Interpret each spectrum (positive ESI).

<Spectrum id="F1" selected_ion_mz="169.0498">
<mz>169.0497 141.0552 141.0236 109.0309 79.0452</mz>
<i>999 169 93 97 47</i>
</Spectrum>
Ion formula probably C8H9O4+. Observed at 2.1 min.

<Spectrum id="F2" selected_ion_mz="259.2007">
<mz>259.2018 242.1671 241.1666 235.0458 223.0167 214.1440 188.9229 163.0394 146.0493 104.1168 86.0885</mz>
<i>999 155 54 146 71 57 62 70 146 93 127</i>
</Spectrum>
Ion formula probably C13H27N2O3+. This scan alone may not settle the call. Observed at 2.1 min.

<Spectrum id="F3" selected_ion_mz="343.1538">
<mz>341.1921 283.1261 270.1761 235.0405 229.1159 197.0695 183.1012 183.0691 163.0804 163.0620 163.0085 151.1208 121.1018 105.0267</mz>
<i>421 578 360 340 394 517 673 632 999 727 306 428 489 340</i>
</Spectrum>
Composition C20H23O5+; not identified further. This scan alone may not settle the call. Some main peaks are unassigned, so the spectrum may be mixed. Observed at 2.1 min.

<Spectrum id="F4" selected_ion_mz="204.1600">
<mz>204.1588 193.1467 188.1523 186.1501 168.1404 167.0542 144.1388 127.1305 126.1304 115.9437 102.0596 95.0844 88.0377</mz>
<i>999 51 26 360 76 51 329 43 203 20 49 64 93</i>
<ion>"C10H22NO3+ (precursor)" "" "" "C10H20NO2+" "" "" "C8H18NO+" "" "" "" "" "C7H11+" "C3H6NO2+"</ion>
</Spectrum>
Tentatively CCCCCCNC(C(=O)O)C(C)O or a related isomer (C10H21NO3, [M+H]+). Class: Carboxylic acids and derivatives. This scan alone may not settle the call. (p = 0.56). Observed at 2.1 min.
Structure candidates for C10H21NO3 [M+H]+, most likely first: CCCCCCNC(C(=O)O)C(C)O: 0.35; something else: 0.65

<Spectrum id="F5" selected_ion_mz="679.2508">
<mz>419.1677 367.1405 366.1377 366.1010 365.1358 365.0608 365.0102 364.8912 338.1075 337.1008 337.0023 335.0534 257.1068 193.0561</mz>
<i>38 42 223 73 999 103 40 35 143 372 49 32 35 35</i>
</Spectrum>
Ion formula probably C35H35N8O5S+. This scan alone may not settle the call. (p = 0.67). Observed at 2.2 min.
Structure candidates for C35H34N8O5S [M+H]+, most likely first: [C-]#[N+]C(=Cc1cc2c(s1)-c1ccc(N(C)CCOC(=O)NCc3ccc(COc4nc(N)nc5nc[nH]c45)cc3)cc1C2(C)C)C(=O)OC: 0.24; COC(=O)C(C#N)=Cc1cc2c(s1)-c1ccc(N(C)CCOC(=O)NCc3ccc(COc4nc(N)nc5nc[nH]c45)cc3)cc1C2(C)C: 0.07; something else: 0.69

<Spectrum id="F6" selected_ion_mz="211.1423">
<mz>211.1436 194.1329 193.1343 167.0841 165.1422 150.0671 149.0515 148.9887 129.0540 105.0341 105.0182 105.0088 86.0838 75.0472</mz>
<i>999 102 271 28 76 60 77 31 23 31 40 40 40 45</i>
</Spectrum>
Composition C11H19N2O2+; not identified further. This scan alone may not settle the call. Observed at 2.2 min.

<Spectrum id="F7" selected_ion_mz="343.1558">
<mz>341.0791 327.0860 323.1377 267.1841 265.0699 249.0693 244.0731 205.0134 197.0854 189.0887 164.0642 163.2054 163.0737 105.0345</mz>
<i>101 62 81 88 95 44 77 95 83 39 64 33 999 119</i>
<ion>"" "" "" "" "" "" "" "" "" "" "" "" "C10H11O2+ from *CC(C)OC(=O)c1ccccc1" "C7H5O+ benzoyl"</ion>
</Spectrum>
[M+H]+ of C20H22O5, probably Di(propylene glycol) dibenzoate, CC(COCC(C)OC(=O)c1ccccc1)OC(=O)c1ccccc1. (p = 0.81). Observed at 2.2 min.
Structure candidates for C20H22O5 [M+H]+, most likely first: Di(propylene glycol) dibenzoate, CC(COCC(C)OC(=O)c1ccccc1)OC(=O)c1ccccc1: 0.81; something else: 0.19

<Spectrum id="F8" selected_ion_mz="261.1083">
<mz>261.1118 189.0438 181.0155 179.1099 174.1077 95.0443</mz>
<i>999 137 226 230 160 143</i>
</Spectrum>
Ion formula probably C13H18NaO4+. This ion alone may not settle the call. Observed at 2.2 min.

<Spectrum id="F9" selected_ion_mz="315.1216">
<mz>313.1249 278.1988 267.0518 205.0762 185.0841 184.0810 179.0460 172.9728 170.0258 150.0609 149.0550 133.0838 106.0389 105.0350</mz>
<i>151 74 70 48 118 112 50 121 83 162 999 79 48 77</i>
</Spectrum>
Composition C18H19O5+; not identified further. This scan alone may not settle the call. Some main peaks are unassigned, so the spectrum may be mixed. Observed at 2.2 min.

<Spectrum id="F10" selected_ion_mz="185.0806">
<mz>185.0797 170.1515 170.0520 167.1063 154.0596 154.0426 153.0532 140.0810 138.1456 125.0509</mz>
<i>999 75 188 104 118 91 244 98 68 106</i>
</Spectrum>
Composition C9H13O4+; not identified further. This scan alone may not settle the call. Observed at 2.2 min.

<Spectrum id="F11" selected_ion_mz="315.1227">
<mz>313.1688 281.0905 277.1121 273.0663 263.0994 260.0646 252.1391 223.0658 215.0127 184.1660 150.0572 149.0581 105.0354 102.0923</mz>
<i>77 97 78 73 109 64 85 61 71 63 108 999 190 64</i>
<ion>"" "" "" "" "" "" "" "" "" "" "" "C9H9O2+" "" ""</ion>
</Spectrum>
Tentatively Diethylene glycol dibenzoate, O=C(OCCOCCOC(=O)c1ccccc1)c1ccccc1 or a related isomer (C18H18O5, [M+H]+). (p = 0.65). Observed at 2.2 min.
Structure candidates for C18H18O5 [M+H]+, most likely first: Diethylene glycol dibenzoate, O=C(OCCOCCOC(=O)c1ccccc1)c1ccccc1: 0.43; something else: 0.57

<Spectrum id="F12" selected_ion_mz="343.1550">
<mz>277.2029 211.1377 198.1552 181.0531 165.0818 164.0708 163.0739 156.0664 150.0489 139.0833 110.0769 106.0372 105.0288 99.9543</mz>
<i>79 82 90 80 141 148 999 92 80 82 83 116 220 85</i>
<ion>"" "" "" "" "" "" "C10H11O2+" "" "" "" "" "" "" ""</ion>
</Spectrum>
[M+H]+ of C20H22O5; probably Di(propylene glycol) dibenzoate, CC(COCC(C)OC(=O)c1ccccc1)OC(=O)c1ccccc1 or a near isomer. Class: Benzene and substituted derivatives. This scan alone may not settle the call. (p = 0.75). Observed at 2.2 min.
Structure candidates for C20H22O5 [M+H]+, most likely first: Di(propylene glycol) dibenzoate, CC(COCC(C)OC(=O)c1ccccc1)OC(=O)c1ccccc1: 0.42; 2-(2-benzoyloxypropoxy)propyl benzoate, CC(COC(=O)c1ccccc1)OCC(C)OC(=O)c1ccccc1: 0.11; 3-(3-benzoyloxypropoxy)propyl benzoate, O=C(OCCCOCCCOC(=O)c1ccccc1)c1ccccc1: 0.09; 2-(1-benzoyloxypropan-2-yloxy)propyl benzoate, CC(COC(=O)c1ccccc1)OC(C)COC(=O)c1ccccc1: 0.06; 1-(1-benzoyloxypropoxy)propyl benzoate, CCC(OC(=O)c1ccccc1)OC(CC)OC(=O)c1ccccc1: 0.03; something else: 0.29

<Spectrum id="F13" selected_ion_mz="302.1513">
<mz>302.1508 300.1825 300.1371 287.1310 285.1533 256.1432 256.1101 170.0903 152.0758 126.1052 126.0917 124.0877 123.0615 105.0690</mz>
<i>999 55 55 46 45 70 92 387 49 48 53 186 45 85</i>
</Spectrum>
Ion formula probably C16H20N3O3+. This scan alone may not settle the call. Observed at 2.3 min.

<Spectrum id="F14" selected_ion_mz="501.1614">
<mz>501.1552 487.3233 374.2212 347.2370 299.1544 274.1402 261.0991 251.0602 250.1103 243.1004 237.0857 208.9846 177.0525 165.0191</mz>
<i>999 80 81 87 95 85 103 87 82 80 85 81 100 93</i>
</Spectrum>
Ion formula probably C20H30NaO13+. This ion alone may not settle the call. Observed at 2.3 min.

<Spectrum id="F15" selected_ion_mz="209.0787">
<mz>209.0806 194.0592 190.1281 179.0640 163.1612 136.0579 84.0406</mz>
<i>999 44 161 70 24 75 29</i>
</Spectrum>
Ion formula probably C11H13O4+. This scan alone may not settle the call. Observed at 2.3 min.

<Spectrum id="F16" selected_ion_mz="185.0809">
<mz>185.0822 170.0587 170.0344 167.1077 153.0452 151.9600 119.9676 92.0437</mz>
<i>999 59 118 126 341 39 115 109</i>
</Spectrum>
Composition C9H13O4+; not identified further. This scan alone may not settle the call. Observed at 2.3 min.

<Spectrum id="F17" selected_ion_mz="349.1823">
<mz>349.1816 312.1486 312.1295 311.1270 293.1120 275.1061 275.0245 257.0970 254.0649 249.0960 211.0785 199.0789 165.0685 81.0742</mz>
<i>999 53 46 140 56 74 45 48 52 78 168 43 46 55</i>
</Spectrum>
Ion formula probably C14H30NaO8+. This ion alone may not settle the call. Observed at 2.4 min.

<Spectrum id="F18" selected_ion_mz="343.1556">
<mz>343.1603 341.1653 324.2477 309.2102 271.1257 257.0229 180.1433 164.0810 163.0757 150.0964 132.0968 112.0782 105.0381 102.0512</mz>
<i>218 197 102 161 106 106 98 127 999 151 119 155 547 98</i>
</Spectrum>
Tentatively Di(propylene glycol) dibenzoate, CC(COCC(C)OC(=O)c1ccccc1)OC(=O)c1ccccc1 or a related isomer (C20H22O5, [M+H]+). Some main peaks are unassigned, so the spectrum may be mixed. Observed at 2.4 min.

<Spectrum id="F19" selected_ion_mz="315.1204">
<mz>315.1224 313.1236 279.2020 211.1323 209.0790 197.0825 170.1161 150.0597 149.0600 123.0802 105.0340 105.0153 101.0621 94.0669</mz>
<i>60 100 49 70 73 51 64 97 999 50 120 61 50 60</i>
<ion>"C18H19O5+ (precursor)" "" "" "" "C11H13O4+" "C10H13O4+" "" "" "C9H9O2+" "C8H11O+" "C7H5O+" "" "" ""</ion>
</Spectrum>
Tentatively Diethylene glycol dibenzoate, O=C(OCCOCCOC(=O)c1ccccc1)c1ccccc1 or a related isomer (C18H18O5, [M+H]+). (p = 0.58). Observed at 2.4 min.
Structure candidates for C18H18O5 [M+H]+, most likely first: Diethylene glycol dibenzoate, O=C(OCCOCCOC(=O)c1ccccc1)c1ccccc1: 0.43; something else: 0.57

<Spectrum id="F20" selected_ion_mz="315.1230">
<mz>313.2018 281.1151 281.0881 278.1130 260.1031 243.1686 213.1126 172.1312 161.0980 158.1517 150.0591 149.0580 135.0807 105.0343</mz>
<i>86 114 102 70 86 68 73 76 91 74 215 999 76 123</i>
<ion>"" "" "" "" "" "" "" "" "C11H13O+" "" "" "C9H9O2+" "C9H11O+" "C7H5O+"</ion>
</Spectrum>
Tentatively Diethylene glycol dibenzoate, O=C(OCCOCCOC(=O)c1ccccc1)c1ccccc1 or a related isomer (C18H18O5, [M+H]+). (p = 0.58). Observed at 2.4 min.
Structure candidates for C18H18O5 [M+H]+, most likely first: Diethylene glycol dibenzoate, O=C(OCCOCCOC(=O)c1ccccc1)c1ccccc1: 0.43; something else: 0.57

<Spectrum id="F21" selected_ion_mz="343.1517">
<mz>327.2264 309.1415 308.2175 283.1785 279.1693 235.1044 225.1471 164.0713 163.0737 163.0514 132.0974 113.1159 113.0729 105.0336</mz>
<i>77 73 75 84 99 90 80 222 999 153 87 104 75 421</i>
<ion>"" "" "" "" "" "" "" "" "C10H11O2+ from *CC(C)OC(=O)c1ccccc1" "" "" "" "" "C7H5O+ benzoyl"</ion>
</Spectrum>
[M+H]+ of C20H22O5, probably Di(propylene glycol) dibenzoate, CC(COCC(C)OC(=O)c1ccccc1)OC(=O)c1ccccc1. This scan alone may not settle the call. (p = 0.78). Observed at 2.4 min.
Structure candidates for C20H22O5 [M+H]+, most likely first: Di(propylene glycol) dibenzoate, CC(COCC(C)OC(=O)c1ccccc1)OC(=O)c1ccccc1: 0.78; something else: 0.22

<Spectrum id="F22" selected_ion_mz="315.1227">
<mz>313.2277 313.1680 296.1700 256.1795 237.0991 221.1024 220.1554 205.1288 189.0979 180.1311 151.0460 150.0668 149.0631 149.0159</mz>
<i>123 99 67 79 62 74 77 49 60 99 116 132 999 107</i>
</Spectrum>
Ion formula probably C18H19O5+. This scan alone may not settle the call. Some main peaks are unassigned, so the spectrum may be mixed. Observed at 2.4 min.

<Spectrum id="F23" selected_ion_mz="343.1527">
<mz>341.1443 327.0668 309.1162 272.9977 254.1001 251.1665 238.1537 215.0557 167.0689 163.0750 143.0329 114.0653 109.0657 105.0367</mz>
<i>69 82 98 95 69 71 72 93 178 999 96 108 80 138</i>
<ion>"" "" "" "" "" "" "" "" "C9H11O3+" "C10H11O2+ from *CC(C)OC(=O)c1ccccc1" "C6H7O4+" "" "C7H9O+" ""</ion>
</Spectrum>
[M+H]+ of C20H22O5, probably Di(propylene glycol) dibenzoate, CC(COCC(C)OC(=O)c1ccccc1)OC(=O)c1ccccc1. (p = 0.79). Observed at 2.4 min.
Structure candidates for C20H22O5 [M+H]+, most likely first: Di(propylene glycol) dibenzoate, CC(COCC(C)OC(=O)c1ccccc1)OC(=O)c1ccccc1: 0.79; 2-(2-benzoyloxypropoxy)propyl benzoate, CC(COC(=O)c1ccccc1)OCC(C)OC(=O)c1ccccc1: 0.04; something else: 0.17

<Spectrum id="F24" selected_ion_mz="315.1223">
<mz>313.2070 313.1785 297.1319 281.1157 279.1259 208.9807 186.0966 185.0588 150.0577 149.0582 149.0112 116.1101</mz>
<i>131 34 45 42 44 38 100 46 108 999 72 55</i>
<ion>"" "" "" "" "" "" "" "C12H9O2+" "" "C9H9O2+" "" ""</ion>
</Spectrum>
Ion formula probably C18H19O5+. (p = 0.70). Observed at 2.5 min.
Structure candidates for C18H18O5 [M+H]+, most likely first: Diethylene glycol dibenzoate, O=C(OCCOCCOC(=O)c1ccccc1)c1ccccc1: 0.14; something else: 0.86

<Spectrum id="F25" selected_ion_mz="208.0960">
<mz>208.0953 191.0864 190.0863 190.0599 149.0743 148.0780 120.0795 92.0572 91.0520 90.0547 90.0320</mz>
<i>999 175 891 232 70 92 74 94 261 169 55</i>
<ion>"C11H14NO3+ (precursor)" "" "C11H12NO2+" "" "" "" "C8H10N+" "" "" "C3H8NO2+" ""</ion>
</Spectrum>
Ion C11H14NO3+, likely [M+H]+ of C11H13NO3; structure open. This scan alone may not settle the call. (p = 0.79). Observed at 2.5 min.
Structure candidates for C11H13NO3 [M+H]+, most likely first: 3-(3-acetamidophenyl)propanoic acid, CC(=O)Nc1cccc(CCC(=O)O)c1: 0.12; CCC1CCc2cc(C(=O)O)c(=O)[nH]c21: 0.03; something else: 0.85

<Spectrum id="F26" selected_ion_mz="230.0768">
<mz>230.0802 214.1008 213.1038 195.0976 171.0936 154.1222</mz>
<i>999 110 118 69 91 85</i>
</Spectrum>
Ion formula probably C11H13NNaO3+. This ion alone may not settle the call. Observed at 2.5 min.

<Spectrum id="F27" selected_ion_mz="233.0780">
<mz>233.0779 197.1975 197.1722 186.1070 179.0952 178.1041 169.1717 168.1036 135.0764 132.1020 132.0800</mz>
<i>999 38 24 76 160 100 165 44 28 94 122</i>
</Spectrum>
Ion formula probably C11H14NaO4+. This scan alone may not settle the call. Observed at 2.5 min.

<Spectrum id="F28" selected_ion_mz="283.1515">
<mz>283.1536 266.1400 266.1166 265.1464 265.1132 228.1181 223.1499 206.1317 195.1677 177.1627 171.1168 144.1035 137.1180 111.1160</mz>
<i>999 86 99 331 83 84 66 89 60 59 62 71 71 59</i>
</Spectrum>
Ion formula probably C15H23O5+. This scan alone may not settle the call. Observed at 2.5 min.

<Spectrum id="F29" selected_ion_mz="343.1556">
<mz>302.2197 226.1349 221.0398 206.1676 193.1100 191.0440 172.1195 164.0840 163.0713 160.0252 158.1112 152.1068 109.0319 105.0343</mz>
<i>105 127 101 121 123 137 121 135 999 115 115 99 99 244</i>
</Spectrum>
Ion formula probably C20H23O5+. Some main peaks are unassigned, so the spectrum may be mixed. Observed at 2.5 min.

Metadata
Organism: Homo sapiens
MS platform: maXis
Clinical group: deceased
Material: skin swab
Method: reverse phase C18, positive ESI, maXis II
Treatment: decomposition of donor body outdoors
Extract: 80% methanol
Project: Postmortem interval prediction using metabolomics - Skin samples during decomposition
